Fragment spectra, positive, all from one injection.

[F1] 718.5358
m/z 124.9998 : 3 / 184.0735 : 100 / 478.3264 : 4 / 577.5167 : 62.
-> Composition C39H77NO8P+; not identified further. Likely class: Glycerophospholipids. A better scan would help confirm this. It comes off at 6.8 min.
Annotated peaks: 184.0735 C5H15NO4P+

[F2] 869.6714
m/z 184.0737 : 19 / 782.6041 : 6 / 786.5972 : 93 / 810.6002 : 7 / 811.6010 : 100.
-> Likely formula C49H90NO8P ([M+NH4]+, ion C49H94N2O8P+). It comes off at 6.9 min.
Annotated peaks: 184.0737 C5H15NO4P+; 782.6041 C45H85NO7P+ (loss of C4H9NO); 786.5972 C48H83O6P+•; 810.6002 C46H85NO8P+ (loss of C3H9N); 811.6010 C45H84N2O8P+ (loss of C4H10)

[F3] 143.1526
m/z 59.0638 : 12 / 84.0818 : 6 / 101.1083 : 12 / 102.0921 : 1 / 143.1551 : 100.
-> Likely formula C8H18N2 ([M+H]+, ion C8H19N2+). Likely class: Organonitrogen compounds. It comes off at 6.9 min.
Ranked candidates for C8H18N2 [M+H]+: N,N'-di(propan-2-yl)ethene-1,2-diamine, CC(C)NC=CNC(C)C (6%); N,N'-di(propan-2-yl)ethanimidamide, CC(=NC(C)C)NC(C)C (6%); not listed (88%)
Annotated peaks: 84.0818 C5H10N+ (loss of C3H9N); 101.1083 C5H13N2+ (loss of C3H6); 143.1551 precursor

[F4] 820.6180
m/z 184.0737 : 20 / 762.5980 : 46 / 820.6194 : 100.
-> Likely formula C48H86NO7P ([M+H]+, ion C48H87NO7P+). Likely class: Glycerophospholipids. It comes off at 7.1 min.
Annotated peaks: 184.0737 C5H15NO4P+; 762.5980 C46H83O6P+•; 820.6194 precursor

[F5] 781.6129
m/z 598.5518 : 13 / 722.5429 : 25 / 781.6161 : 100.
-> Ion formula probably C43H87N2NaO6P+. A better scan would help confirm this. It comes off at 7.1 min.

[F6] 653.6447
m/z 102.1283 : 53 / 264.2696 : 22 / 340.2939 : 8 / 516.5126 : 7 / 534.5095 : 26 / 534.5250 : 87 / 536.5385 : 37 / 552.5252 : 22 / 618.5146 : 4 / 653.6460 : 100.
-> A weak lead: Cer 41:2;O2, C41H79NO3, [M+NH4]+. What was isolated is the M+2 isotope of that ion. It comes off at 7.1 min.

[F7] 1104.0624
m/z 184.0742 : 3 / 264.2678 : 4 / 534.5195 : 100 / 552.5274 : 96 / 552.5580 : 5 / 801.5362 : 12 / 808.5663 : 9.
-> Ion formula probably C70H139N2O6+. Much of the strong signal is not assigned to this ion. It comes off at 7.2 min.

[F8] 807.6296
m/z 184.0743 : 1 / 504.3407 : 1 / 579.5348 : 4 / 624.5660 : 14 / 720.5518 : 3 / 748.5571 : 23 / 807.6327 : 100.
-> Composition C45H89N2NaO6P+; not identified further. It comes off at 7.2 min.

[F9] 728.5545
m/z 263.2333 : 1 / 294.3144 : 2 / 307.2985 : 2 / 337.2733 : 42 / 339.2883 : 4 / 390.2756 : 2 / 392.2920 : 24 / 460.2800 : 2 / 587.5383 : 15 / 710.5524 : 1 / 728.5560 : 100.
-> A weak lead: PE O-36:3, C41H78NO7P, [M+H]+. It comes off at 7.3 min.
Annotated peaks: 307.2985 C21H39O+; 337.2733 C21H37O3+; 339.2883 C21H39O3+; 390.2756 C20H41NO4P+; 392.2920 C20H43NO4P+; 587.5383 C39H71O3+; 728.5560 precursor

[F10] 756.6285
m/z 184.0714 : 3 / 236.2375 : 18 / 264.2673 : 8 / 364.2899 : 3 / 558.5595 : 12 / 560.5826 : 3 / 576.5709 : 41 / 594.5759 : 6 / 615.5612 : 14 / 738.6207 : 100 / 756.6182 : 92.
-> Ion formula probably C44H86NO8+. A better scan would help confirm this. It comes off at 7.3 min.

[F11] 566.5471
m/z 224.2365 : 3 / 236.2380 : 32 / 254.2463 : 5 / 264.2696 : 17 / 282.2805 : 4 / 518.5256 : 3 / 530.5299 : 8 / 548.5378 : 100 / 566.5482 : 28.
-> A weak lead: Cer 36:1;O2, C36H71NO3, [M+H]+. It comes off at 7.4 min.

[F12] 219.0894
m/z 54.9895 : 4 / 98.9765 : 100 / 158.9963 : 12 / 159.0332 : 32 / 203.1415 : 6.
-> Likely metal adduct ion. It comes off at 7.5 min.

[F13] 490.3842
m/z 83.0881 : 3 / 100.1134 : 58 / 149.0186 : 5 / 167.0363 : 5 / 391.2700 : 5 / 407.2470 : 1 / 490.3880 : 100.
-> Ion formula probably C30H52NO4+. A better scan would help confirm this. It comes off at 7.5 min.

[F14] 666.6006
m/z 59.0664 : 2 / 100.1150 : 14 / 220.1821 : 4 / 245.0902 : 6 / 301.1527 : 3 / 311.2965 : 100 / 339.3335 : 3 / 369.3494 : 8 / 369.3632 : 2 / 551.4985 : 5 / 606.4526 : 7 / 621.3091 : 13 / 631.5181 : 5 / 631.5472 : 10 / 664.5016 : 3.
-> Ion formula probably C41H80NO5+. It comes off at 7.5 min.
Annotated peaks: 311.2965 C20H39O2+

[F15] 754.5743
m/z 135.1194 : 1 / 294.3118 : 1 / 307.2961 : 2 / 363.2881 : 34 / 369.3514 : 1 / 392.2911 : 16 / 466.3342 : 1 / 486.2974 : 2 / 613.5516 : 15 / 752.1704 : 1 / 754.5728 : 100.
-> A weak lead: PE O-38:4, C43H80NO7P, [M+H]+. It comes off at 7.5 min.
Annotated peaks: 363.2881 C23H39O3+; 392.2911 C20H43NO4P+; 486.2974 C25H45NO6P+; 754.5728 precursor

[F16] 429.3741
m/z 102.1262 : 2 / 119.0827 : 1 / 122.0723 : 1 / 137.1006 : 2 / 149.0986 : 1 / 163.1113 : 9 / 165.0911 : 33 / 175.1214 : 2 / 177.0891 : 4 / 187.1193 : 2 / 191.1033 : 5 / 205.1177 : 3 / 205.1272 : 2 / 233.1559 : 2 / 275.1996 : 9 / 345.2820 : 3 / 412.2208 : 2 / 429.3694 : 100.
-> Candidate ion formulas, none certain: C29H49O2+ 0.20. It comes off at 7.5 min.

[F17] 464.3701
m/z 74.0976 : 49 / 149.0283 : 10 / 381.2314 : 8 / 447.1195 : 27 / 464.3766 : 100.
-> Ion formula probably C28H50NO4+. Likely class: Steroids and steroid derivatives. A better scan would help confirm this. It comes off at 7.5 min.
Annotated peaks: 74.0976 C4H12N+; 464.3766 precursor

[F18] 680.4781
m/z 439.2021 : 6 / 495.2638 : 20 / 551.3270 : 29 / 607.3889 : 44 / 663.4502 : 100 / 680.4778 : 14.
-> Composition C42H67NO4P+; not identified further. It comes off at 7.6 min.

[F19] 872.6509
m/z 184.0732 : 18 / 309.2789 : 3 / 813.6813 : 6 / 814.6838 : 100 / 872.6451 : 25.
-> Ion formula probably C50H92NNaO7P+. Much of the strong signal is not assigned to this ion. It comes off at 7.6 min.

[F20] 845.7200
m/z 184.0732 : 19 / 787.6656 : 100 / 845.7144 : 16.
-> Ion formula probably C48H97N2O9+. This ion alone may not settle the call. It comes off at 7.6 min.
Annotated peaks: 184.0732 C9H12O4+•; 787.6656 C46H91O9+ (loss of C2H6N2); 845.7144 precursor

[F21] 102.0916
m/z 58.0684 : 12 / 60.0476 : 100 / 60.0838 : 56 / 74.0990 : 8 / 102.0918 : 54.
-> Ion formula probably C5H12NO+. It comes off at 7.7 min.

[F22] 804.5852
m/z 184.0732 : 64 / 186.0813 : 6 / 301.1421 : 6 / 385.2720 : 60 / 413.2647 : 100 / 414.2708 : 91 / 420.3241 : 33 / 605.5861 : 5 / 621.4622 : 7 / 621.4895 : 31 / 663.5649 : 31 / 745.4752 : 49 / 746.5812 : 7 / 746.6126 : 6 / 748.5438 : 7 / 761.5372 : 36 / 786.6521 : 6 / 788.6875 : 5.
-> Ion formula probably C47H83NO7P+. Likely class: Glycerophospholipids. A better scan would help confirm this. It comes off at 7.7 min.
Annotated peaks: 184.0732 C5H15NO4P+; 301.1421 C11H26O7P+; 385.2720 C18H42O6P+; 420.3241 C22H47NO4P+; 605.5861 C40H77O3+; 761.5372 C44H76NO7P+•

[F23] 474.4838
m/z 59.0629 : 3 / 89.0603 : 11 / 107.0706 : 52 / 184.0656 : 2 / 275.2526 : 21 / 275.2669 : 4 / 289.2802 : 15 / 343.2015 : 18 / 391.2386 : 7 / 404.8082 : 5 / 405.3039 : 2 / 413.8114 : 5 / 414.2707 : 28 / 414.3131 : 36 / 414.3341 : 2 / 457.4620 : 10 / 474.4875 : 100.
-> By mass alone: 107.0706 C4H11O3+, 89.0603 C4H9O2+. It comes off at 7.7 min.

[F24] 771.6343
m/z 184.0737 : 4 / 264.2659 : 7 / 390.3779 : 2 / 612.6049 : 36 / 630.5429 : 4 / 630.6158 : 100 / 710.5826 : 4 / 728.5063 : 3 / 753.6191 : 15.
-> Composition C44H88N2O6P+; not identified further. A better scan would help confirm this. It comes off at 7.7 min.

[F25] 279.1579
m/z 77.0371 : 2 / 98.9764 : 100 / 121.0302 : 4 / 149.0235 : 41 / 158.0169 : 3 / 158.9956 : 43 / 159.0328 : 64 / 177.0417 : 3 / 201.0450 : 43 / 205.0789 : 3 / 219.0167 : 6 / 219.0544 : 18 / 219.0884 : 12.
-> Reads as calcium adduct ion (CaC10H27N2O4+). It comes off at 7.8 min.

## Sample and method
Run type: pooled QC
Method: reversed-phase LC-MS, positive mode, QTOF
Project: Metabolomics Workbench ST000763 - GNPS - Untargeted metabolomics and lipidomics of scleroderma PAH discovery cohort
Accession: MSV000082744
